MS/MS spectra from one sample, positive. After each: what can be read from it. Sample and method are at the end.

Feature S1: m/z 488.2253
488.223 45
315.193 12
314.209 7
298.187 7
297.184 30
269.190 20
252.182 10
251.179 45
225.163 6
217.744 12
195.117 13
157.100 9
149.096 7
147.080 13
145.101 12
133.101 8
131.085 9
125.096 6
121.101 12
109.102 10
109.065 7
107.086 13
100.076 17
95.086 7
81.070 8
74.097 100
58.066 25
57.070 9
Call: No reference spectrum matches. No formula scored well. Low-mass fragments fit 125.096 C8H13O+, 109.102 C8H13+, 109.065 C7H9O+, 107.086 C8H11+, 100.076 C5H10NO+, 95.086 C7H11+, 81.070 C6H9+, 74.097 C4H12N+, 57.070 C4H9+. RT 4.5 min.

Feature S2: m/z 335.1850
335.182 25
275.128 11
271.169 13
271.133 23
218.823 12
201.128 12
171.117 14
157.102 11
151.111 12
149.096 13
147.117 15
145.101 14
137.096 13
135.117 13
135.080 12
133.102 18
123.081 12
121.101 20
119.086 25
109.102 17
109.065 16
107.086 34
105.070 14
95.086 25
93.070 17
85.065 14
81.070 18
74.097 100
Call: The ion is C19H27O5+. Confidence 1.00. RT 4.5 min.
Assigned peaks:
  275.128 C16H19O4+ (loss of C3H8O)
  271.169 C18H23O2+ (loss of CH2O2 + H2O)
  271.133 C17H19O3+ (loss of C2H8O2)
  201.128 C14H17O+
  151.111 C10H15O+
  137.096 C9H13O+
  135.080 C9H11O+
  123.081 C8H11O+
  119.086 C9H11+
  109.102 C8H13+
  109.065 C7H9O+
  107.086 C8H11+
  105.070 C8H9+
  95.086 C7H11+
  93.070 C7H9+
  85.065 C5H9O+
  81.070 C6H9+

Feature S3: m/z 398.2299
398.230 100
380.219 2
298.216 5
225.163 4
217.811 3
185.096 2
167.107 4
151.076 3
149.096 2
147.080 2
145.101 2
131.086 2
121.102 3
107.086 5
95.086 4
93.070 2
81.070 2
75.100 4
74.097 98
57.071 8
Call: Ion C22H33NNaO4+, likely [M+Na]+ of C22H33NO4; structure open. Confidence 0.84. RT 4.6 min.
Chance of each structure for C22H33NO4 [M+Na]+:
  CC1(C(=O)O)CCCC2(C)C1CCC1(C)C3=C(CCC12)CN(CCO)C3=O (in silico), p=0.05
  C=C1C2CCC3(C(O)CC4C5(C)CCCC4(C4OCCN4C5O)C3C2)C1O, p=0.05
  other, p=0.90
Assigned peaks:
  398.230 precursor
  298.216 C20H28NO+
  167.107 C10H15O2+
  107.086 C8H11+
  74.097 C4H12N+
  57.071 C4H9+

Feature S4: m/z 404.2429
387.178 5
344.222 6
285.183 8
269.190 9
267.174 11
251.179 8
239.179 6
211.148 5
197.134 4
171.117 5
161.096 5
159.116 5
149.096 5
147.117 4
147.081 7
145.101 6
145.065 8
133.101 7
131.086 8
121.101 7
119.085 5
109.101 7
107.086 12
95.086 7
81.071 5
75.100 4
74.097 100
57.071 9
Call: Best ion formula, uncertain: C23H34NO5+. Confidence 0.61. RT 4.6 min.
Assigned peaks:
  344.222 C21H30NO3+ (loss of C2H4O2)
  269.190 C19H25O+
  267.174 C19H23O+
  251.179 C19H23+
  211.148 C16H19+
  161.096 C11H13O+
  145.065 C10H9O+
  119.085 C9H11+
  109.101 C8H13+
  107.086 C8H11+
  95.086 C7H11+
  81.071 C6H9+
  74.097 C4H12N+
  57.071 C4H9+

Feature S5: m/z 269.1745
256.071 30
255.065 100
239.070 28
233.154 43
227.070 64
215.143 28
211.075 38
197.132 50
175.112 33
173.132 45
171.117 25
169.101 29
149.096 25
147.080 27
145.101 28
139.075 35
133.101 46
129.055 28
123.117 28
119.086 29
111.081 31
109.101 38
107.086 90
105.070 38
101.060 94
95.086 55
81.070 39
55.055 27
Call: The ion is C15H25O4+. Confidence 0.99. RT 4.6 min.
Assigned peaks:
  233.154 C15H21O2+ (loss of 2 H2O)
  215.143 C15H19O+ (loss of 3 H2O)
  197.132 C15H17+ (loss of H8O4)
  175.112 C12H15O+ (loss of C3H10O3)
  169.101 C13H13+
  139.075 C8H11O2+
  129.055 C6H9O3+
  119.086 C9H11+
  111.081 C7H11O+
  109.101 C8H13+
  107.086 C8H11+
  105.070 C8H9+
  101.060 C5H9O2+
  95.086 C7H11+
  81.070 C6H9+
  55.055 C4H7+

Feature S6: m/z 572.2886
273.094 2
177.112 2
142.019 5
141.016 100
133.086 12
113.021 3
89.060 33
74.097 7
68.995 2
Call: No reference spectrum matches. No formula scored well. Low-mass fragments fit 89.060 C4H9O2+, 74.097 C4H12N+. Possible markers: 89.060 (polyethylene glycol unit). RT 4.6 min.

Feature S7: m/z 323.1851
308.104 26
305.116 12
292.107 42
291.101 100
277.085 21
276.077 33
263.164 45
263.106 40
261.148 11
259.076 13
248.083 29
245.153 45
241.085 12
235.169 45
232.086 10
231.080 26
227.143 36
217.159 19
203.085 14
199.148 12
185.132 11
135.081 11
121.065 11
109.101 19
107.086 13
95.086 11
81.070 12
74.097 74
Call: Best ion formula, uncertain: C18H27O5+. Some main peaks are unassigned, so the spectrum may be mixed. RT 4.6 min.

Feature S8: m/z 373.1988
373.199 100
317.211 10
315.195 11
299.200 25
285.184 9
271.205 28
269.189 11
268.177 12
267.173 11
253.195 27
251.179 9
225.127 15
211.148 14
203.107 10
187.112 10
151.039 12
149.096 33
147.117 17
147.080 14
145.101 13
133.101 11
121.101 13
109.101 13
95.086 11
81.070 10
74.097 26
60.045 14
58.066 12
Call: Ion C20H30NaO5+, likely [M+Na]+ of C20H30O5; structure open. A better scan would help confirm this. Confidence 0.87. RT 4.6 min.
Assigned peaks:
  373.199 precursor
  299.200 C20H27O2+ (loss of H3NaO3)
  285.184 C17H26NaO2+ (loss of C3H4O3)
  271.205 C19H27O+
  269.189 C19H25O+
  253.195 C19H25+
  251.179 C19H23+
  211.148 C16H19+
  203.107 C13H15O2+
  187.112 C13H15O+
  151.039 C8H7O3+
  109.101 C8H13+
  95.086 C7H11+
  81.070 C6H9+

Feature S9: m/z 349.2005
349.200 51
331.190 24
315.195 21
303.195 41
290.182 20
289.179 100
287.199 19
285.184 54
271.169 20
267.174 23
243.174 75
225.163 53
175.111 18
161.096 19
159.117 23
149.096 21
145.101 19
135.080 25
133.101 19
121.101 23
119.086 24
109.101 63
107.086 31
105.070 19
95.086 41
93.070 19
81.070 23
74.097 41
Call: Ion C20H29O5+, likely [M+H]+ of C20H28O5; structure open. Confidence 0.84. RT 4.6 min.
Chance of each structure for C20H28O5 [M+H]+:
  CC(=O)OC1CCC2(C)C(C1)CC1OC3OC(=O)C4(C)CCC2C1C34, p=0.05
  Gibberellin A53, C=C1CC23CC1(O)CCC2C1(C)CCCC(C)(C(=O)O)C1C3C(=O)O, p=0.05
  other, p=0.90
Assigned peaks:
  349.200 precursor
  331.190 C20H27O4+ (loss of H2O)
  285.184 C19H25O2+ (loss of CH2O2 + H2O)
  271.169 C18H23O2+ (loss of C2H6O3)
  243.174 C17H23O+
  225.163 C17H21+
  175.111 C12H15O+
  161.096 C11H13O+
  135.080 C9H11O+
  119.086 C9H11+
  109.101 C8H13+
  107.086 C8H11+
  105.070 C8H9+
  95.086 C7H11+
  93.070 C7H9+
  81.070 C6H9+

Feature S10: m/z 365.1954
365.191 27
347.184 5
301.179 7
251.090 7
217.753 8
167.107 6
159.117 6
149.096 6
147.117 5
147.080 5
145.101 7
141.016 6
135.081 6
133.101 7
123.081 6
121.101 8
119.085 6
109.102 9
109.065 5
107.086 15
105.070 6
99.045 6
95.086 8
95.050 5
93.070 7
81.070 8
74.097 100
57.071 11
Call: Ion C20H29O6+, likely [M+H]+ of C20H28O6; structure open. Some main peaks are unassigned, so the spectrum may be mixed. RT 4.7 min.

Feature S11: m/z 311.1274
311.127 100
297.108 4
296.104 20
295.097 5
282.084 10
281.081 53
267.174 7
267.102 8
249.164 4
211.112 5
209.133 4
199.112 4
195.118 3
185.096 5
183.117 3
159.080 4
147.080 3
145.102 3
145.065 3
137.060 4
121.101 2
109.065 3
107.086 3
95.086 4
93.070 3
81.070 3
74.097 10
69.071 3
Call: Ion C19H19O4+, likely [M+H]+ of C19H18O4; structure open. Confidence 0.83. RT 4.7 min.
Assigned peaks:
  311.127 precursor
  296.104 C18H16O4+•
  295.097 C18H15O4+ (loss of CH4)
  281.081 C17H13O4+ (loss of C2H6)
  267.102 C17H15O3+ (loss of C2H4O)
  211.112 C15H15O+
  209.133 C16H17+
  199.112 C14H15O+
  195.118 C15H15+
  185.096 C13H13O+
  183.117 C14H15+
  159.080 C11H11O+
  145.065 C10H9O+
  137.060 C8H9O2+
  109.065 C7H9O+
  107.086 C8H11+
  95.086 C7H11+
  93.070 C7H9+
  81.070 C6H9+
  69.071 C5H9+

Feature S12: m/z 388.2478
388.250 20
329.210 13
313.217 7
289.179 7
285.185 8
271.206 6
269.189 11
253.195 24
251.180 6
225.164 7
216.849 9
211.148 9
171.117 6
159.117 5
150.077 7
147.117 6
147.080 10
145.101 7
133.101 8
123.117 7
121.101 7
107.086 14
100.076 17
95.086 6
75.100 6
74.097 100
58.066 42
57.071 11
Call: Best ion formula, uncertain: C23H34NO4+. A better scan would help confirm this. Confidence 0.77. RT 4.7 min.
Assigned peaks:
  388.250 precursor
  313.217 C21H29O2+ (loss of C2H5NO2)
  285.185 C19H25O2+
  271.206 C19H27O+
  253.195 C19H25+
  251.180 C19H23+
  225.164 C17H21+
  211.148 C16H19+
  107.086 C8H11+
  100.076 C5H10NO+
  95.086 C7H11+
  74.097 C4H12N+
  58.066 C3H8N+
  57.071 C4H9+

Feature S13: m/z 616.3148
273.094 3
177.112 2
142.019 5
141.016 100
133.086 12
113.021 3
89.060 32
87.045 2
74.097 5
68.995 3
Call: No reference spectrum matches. No formula scored well. Low-mass fragments fit 89.060 C4H9O2+, 74.097 C4H12N+. Possible markers: 89.060 (polyethylene glycol unit). RT 4.7 min.

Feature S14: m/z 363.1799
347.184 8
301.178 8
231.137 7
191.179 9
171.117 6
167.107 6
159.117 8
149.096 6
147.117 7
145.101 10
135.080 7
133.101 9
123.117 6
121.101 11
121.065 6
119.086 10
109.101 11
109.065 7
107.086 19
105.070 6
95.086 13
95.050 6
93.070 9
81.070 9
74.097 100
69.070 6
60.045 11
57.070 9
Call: The ion is C20H27O6+. Some main peaks are unassigned, so the spectrum may be mixed. RT 4.7 min.

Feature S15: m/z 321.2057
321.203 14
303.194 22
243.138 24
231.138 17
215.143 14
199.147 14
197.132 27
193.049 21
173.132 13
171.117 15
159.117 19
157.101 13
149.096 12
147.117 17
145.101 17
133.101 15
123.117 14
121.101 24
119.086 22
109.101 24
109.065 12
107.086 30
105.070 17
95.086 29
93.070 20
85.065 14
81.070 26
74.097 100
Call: Ion C19H29O4+, likely [M+H]+ of C19H28O4; structure open. Confidence 0.78. RT 4.8 min.
Chance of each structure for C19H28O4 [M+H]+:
  CC1(C(=O)O)CCCC2(C)C3CCC4(O)CC3(CCC12)CC4=O, p=0.09
  3-HYDROXY-4-(SUCCIN-2-YL)-CARYOLANE delta-LACTONE, CC12CCC3C(CC3(C)C)C3(C1)OC(=O)CC(C(=O)O)C3CC2, p=0.03
  CC1(C(=O)O)CCCC2(C)C3CCC4CC3(CCC12)CC(=O)O4, p=0.03
  other, p=0.85
Assigned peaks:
  321.203 precursor
  243.138 C16H19O2+ (loss of C3H10O2)
  231.138 C15H19O2+ (loss of C4H10O2)
  215.143 C15H19O+
  199.147 C15H19+
  193.049 C10H9O4+
  119.086 C9H11+
  109.101 C8H13+
  109.065 C7H9O+
  107.086 C8H11+
  105.070 C8H9+
  95.086 C7H11+
  93.070 C7H9+
  85.065 C5H9O+
  81.070 C6H9+

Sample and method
Source given for the study: environmental samples
Acquired on: Q Exactive HF
Preparation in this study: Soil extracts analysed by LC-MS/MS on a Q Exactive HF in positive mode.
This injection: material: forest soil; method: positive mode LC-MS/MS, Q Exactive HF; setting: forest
Title: Tuebingen Forest Soil Meta-Metabolome
Keywords: Soil, Meta-Metabolome
